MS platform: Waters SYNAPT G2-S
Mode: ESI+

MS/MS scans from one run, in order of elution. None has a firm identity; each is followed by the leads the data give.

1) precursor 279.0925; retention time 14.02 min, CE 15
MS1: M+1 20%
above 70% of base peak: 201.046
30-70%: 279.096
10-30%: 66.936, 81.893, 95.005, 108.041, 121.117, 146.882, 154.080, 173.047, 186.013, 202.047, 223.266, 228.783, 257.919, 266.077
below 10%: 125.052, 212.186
Mass differences fit C6H6 to 201.046. [M+H]+ of C18H15OP; best candidate, uncertain: Triphenylphosphine oxide, O=P(c1ccccc1)(c1ccccc1)c1ccccc1.

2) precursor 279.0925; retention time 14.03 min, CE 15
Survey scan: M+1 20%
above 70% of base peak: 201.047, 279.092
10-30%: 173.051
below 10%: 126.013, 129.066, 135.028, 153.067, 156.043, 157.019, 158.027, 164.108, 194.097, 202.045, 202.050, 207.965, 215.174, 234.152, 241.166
Mass differences fit C6H6 to 201.047. [M+H]+ of C18H15OP; best candidate, uncertain: Triphenylphosphine oxide, O=P(c1ccccc1)(c1ccccc1)c1ccccc1.
Chance of each structure for C18H15OP [M+H]+: Triphenylphosphine oxide, O=P(c1ccccc1)(c1ccccc1)c1ccccc1, p=61%; not listed, p=39%

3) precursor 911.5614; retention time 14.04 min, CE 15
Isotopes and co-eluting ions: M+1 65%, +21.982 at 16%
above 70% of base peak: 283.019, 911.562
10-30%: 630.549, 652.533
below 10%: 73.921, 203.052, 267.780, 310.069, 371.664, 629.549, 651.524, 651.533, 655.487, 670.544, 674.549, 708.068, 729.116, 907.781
A weak lead: PI 38:3, C47H85O13P, [M+Na]+.

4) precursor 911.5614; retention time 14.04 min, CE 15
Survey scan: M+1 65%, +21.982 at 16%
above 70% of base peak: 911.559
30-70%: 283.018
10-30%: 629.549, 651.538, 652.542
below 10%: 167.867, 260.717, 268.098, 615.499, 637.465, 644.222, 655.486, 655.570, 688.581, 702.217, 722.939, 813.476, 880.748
Likely the lipid PI 38:3 (C47H85O13P, [M+Na]+).

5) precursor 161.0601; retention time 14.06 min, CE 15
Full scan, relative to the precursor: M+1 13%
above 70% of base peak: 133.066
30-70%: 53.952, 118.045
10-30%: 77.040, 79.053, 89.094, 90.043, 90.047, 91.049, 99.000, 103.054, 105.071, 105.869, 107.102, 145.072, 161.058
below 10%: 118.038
Likely formula C10H8O2 ([M+H]+, ion C10H9O2+). Much of the strong signal is not assigned to this ion.

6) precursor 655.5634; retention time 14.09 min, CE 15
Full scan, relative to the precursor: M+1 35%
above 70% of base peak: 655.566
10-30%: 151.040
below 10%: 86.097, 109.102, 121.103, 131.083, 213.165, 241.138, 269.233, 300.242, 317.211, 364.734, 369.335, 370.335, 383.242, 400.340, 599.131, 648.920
No formula scored well. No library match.

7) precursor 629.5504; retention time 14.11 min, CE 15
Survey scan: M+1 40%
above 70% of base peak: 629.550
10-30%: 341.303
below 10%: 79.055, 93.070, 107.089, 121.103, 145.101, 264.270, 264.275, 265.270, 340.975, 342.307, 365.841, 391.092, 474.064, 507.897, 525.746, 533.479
No formula scored well. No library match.

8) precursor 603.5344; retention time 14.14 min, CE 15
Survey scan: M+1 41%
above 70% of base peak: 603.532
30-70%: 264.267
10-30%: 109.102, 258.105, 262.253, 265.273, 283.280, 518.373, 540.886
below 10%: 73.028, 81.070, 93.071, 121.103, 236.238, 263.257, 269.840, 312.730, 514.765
No formula scored well. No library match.
